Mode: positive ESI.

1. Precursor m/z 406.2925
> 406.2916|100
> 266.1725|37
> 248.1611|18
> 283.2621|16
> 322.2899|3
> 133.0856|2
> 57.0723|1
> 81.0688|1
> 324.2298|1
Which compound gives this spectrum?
Main product ions: 283.2621 C18H35O2+, 248.1611 C13H23NNaO2+. Ion formula probably C22H41NNaO4+. Retention 186 s.

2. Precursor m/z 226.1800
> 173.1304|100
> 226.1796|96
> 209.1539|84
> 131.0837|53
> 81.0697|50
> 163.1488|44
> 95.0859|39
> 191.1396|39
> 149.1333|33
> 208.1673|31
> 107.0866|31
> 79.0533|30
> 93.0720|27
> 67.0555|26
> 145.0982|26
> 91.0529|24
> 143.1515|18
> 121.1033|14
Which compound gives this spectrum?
Losses from the precursor: H2O to 208.1673. The ion is C13H24NO2+. A better scan would help confirm this. Retention 187 s.

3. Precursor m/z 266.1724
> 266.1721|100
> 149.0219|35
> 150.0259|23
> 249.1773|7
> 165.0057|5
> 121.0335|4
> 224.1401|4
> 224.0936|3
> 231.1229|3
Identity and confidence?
Ion formula probably C13H25NNaO3+. Another ion of the same compound would help confirm this. Retention 188 s.

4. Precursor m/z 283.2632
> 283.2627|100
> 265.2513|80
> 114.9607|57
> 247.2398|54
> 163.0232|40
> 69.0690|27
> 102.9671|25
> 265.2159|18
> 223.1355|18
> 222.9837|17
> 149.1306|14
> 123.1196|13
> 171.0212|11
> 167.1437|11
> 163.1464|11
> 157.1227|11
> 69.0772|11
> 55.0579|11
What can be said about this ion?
Losses from the precursor: H2O to 265.2513, 2 H2O to 247.2398. The ion is C18H35O2+. Retention 188 s.

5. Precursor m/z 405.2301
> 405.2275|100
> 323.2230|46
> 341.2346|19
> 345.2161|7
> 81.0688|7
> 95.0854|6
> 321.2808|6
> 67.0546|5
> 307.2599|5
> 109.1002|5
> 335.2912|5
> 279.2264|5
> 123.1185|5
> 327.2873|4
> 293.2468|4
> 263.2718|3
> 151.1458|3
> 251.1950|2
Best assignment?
Low-mass fragments fit 109.1002 C8H13+, 95.0854 C7H11+, 67.0546 C5H7+. Retention 191 s.

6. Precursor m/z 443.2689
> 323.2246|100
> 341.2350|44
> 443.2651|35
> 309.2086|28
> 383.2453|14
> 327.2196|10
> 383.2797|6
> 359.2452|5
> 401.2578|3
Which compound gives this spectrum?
Losses from the precursor: C2H4O2 to 383.2453. Candidate ion formulas, none certain: C29H35N2O2+ (score 0.13, explains 91%). Retention 191 s.

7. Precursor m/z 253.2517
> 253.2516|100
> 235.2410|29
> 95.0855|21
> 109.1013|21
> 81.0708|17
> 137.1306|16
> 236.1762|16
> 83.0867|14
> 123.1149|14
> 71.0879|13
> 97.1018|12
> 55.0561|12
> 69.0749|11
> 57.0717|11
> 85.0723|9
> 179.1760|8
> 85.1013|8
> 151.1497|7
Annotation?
Losses from the precursor: H2O to 235.2410. Ion formula probably C17H33O+. A better scan would help confirm this. Retention 193 s.

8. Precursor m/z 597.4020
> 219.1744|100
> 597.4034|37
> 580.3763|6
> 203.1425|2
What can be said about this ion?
Candidate ion formulas, none certain: C34H53N4O5+ (score 0.22, explains 88%). Retention 194 s.

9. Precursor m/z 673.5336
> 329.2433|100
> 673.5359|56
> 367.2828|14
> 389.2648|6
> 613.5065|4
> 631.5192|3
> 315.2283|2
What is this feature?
Candidate ion formulas, none certain: C37H74N2O6P+ (score 0.09, explains 95%). Retention 195 s.

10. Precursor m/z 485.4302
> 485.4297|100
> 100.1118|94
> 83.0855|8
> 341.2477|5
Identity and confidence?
Ion formula probably C28H57N2O4+. Retention 200 s.

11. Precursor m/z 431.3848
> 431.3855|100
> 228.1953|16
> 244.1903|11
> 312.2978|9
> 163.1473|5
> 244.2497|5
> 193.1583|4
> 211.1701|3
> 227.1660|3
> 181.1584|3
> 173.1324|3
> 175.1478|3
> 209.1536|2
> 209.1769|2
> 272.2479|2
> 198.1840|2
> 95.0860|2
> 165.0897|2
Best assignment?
Low-mass fragments fit 173.1324 C13H17+, 163.1473 C12H19+, 95.0860 C7H11+. Retention 202 s.

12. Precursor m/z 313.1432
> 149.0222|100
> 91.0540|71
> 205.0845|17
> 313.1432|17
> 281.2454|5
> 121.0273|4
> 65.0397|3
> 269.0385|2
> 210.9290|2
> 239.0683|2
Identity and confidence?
Tentatively Benzyl butyl phthalate, CCCCOC(=O)c1ccccc1C(=O)OCc1ccccc1 or a related isomer (C19H20O4, [M+H]+). Retention 204 s.
Chance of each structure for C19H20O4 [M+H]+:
- Benzyl butyl phthalate, CCCCOC(=O)c1ccccc1C(=O)OCc1ccccc1 (0.58)
- not listed (0.42)

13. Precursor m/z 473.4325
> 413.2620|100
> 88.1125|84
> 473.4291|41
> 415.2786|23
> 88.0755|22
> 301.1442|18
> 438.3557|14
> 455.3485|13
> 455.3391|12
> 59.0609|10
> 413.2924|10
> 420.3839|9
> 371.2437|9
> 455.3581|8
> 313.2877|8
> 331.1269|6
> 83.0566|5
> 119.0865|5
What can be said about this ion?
Low-mass fragments fit 88.1125 C5H14N+, 88.0755 C4H10NO+, 59.0609 C2H7N2+. Retention 205 s.

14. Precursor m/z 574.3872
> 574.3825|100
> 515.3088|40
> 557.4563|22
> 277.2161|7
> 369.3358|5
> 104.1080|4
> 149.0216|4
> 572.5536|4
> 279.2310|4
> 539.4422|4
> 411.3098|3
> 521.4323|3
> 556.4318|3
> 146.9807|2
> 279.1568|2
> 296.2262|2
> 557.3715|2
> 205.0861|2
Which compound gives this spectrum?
Losses from the precursor: C3H9N to 515.3088. Assigned ions: 515.3088 C25H49NaO7P+, 369.3358 C23H45O3+, 277.2161 C18H29O2+. C28H58NNaO7P+; most likely C28H58NO7P as [M+Na]+. No structure assigned. Retention 206 s.

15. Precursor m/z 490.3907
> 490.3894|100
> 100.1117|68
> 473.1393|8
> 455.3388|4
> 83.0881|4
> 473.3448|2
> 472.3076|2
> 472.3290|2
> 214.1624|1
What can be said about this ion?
C30H52NO4+; most likely C30H51NO4 as [M+H]+. No structure assigned. A better scan would help confirm this. Retention 210 s.

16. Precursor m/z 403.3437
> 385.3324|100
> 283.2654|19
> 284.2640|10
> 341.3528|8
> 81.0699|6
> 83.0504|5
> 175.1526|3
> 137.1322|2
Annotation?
Losses from the precursor: H2O to 385.3324. C23H47O5+; most likely C23H46O5 as [M+H]+. No structure assigned. Likely class: Fatty Acyls. A better scan would help confirm this. Retention 211 s.
Chance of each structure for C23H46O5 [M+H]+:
- [3-hydroxy-2,2-bis(hydroxymethyl)propyl] octadecanoate, CCCCCCCCCCCCCCCCCC(=O)OCC(CO)(CO)CO (0.13)
- CC(CCC(C(=O)OCC(CO)(CO)CO)C(C)CC(C)(C)C)CC(C)(C)C (0.03)
- not listed (0.84)

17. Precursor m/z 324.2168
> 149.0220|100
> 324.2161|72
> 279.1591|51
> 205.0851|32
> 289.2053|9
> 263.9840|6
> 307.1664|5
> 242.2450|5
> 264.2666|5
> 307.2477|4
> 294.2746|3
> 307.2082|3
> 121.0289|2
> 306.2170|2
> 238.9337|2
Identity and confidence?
Ion formula probably C18H30NO4+. This spectrum alone may not be enough to confirm it. Retention 217 s.
Chance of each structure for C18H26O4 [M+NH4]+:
- Dipentyl phthalate, CCCCCOC(=O)c1ccccc1C(=O)OCCCCC (0.21)
- not listed (0.79)

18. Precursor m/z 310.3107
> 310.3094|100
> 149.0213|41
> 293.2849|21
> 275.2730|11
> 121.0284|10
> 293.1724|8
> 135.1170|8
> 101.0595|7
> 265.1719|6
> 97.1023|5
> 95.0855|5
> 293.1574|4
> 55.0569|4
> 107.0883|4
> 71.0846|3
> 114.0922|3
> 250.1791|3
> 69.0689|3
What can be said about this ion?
Losses from the precursor: H2O + NH3 to 275.2730. Ion formula probably C20H40NO+. Retention 219 s.

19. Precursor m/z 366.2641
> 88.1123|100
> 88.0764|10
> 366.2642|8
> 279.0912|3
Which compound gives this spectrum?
Ion formula probably C21H36NO4+. A better scan would help confirm this. Retention 219 s.

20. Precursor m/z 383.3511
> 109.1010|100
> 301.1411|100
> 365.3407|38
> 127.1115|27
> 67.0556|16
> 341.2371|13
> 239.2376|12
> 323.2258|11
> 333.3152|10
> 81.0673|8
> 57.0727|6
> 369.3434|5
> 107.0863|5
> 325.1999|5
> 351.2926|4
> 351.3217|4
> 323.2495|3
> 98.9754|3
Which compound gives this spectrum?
Assigned ions: 365.3407 C24H45O2+, 333.3152 C23H41O+, 239.2376 C16H31O+, 127.1115 C8H15O+, 109.1010 C8H13+, 107.0863 C8H11+. Ion formula probably C24H47O3+. Retention 220 s.
Chance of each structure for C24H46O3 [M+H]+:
- CCC=CCC(O)CCOC(=O)CCCCCCCCCCCCCCC (in silico) (0.04)
- 4-(oxolan-2-yl)butan-2-yl hexadecanoate, CCCCCCCCCCCCCCCC(=O)OC(C)CCC1CCCO1 (0.04)
- CCCCCCCCCCCCCCCC(=O)OC1CCC(C)OC1(C)C (in silico) (0.03)
- not listed (0.89)

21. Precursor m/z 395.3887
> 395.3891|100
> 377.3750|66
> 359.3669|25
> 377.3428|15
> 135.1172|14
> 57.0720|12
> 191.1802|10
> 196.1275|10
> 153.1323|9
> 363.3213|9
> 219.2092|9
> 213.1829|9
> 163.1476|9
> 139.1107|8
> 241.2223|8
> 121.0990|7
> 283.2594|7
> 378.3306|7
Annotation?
Losses from the precursor: H2O to 377.3750, 2 H2O to 359.3669. Main product ions: 377.3750 C26H49O+, 359.3669 C26H47+, 213.1829 C13H25O2+, 191.1802 C14H23+, 163.1476 C12H19+, 135.1172 C10H15+. Ion formula probably C26H51O2+. Retention 222 s.

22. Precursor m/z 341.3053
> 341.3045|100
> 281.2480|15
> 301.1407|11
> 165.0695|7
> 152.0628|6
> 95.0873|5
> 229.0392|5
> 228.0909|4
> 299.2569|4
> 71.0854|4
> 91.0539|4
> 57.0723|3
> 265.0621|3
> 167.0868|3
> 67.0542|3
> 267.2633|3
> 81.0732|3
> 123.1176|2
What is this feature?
Losses from the precursor: C3H6 to 299.2569. Ion formula probably C21H41O3+. Retention 224 s.

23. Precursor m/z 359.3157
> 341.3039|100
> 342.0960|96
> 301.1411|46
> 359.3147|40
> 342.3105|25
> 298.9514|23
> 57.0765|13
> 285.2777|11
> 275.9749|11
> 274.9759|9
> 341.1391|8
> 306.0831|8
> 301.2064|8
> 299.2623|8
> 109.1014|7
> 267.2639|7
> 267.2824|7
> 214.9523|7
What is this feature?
Losses from the precursor: H2O to 341.3039. Fragments: 341.3039 C21H41O3+, 285.2777 C18H37O2+, 109.1014 C8H13+. The ion is C21H43O4+. Retention 225 s.

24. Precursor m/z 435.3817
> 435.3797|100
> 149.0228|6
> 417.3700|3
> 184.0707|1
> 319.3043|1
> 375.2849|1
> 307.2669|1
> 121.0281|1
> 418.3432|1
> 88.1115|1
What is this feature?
Losses from the precursor: H2O to 417.3700. Ion formula probably C28H51O3+. A better scan would help confirm this. Retention 225 s.

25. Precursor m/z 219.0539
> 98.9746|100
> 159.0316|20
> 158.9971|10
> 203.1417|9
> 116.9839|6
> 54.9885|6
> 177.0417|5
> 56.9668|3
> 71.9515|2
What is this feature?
Likely metal adduct ion. Retention 226 s.

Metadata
Sample origin: Homo sapiens
Preparation in this study: Serum lipid extraction.
Clinical group: benign multiple sclerosis
Material: serum
Method: LC-QTOF positive mode
Study: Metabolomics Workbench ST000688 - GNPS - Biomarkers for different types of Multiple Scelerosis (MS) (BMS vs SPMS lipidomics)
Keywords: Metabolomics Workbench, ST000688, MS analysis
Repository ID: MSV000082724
